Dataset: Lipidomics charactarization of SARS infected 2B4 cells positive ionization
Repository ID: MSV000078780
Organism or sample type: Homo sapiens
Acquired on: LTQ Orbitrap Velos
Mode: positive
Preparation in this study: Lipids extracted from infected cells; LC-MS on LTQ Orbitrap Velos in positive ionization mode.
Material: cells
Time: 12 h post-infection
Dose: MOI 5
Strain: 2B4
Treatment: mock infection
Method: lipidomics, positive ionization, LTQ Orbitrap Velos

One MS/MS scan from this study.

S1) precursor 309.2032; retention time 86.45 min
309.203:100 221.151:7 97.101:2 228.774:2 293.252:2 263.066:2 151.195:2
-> C16H30NaO4+; most likely C16H30O4 as [M+Na]+. No structure assigned. Confidence 0.70.
Assigned peaks: 97.101 = C7H13+ | 221.151 = C12H22NaO2+ (loss of C4H8O2) | 309.203 = C16H30NaO4+ (precursor)
Structure candidates for C16H30O4 [M+Na]+, most likely first: 0.33 2,2,4-Trimethyl-1,3-pentadienol diisobutyrate, CC(C)C(=O)OCC(C)(C)C(OC(=O)C(C)C)C(C)C | 0.06 2,4,4-trimethylpentane-1,3-diyl bis(2-methylpropanoate), CC(C)C(=O)OCC(C)C(OC(=O)C(C)C)C(C)(C)C | 0.61 none of these
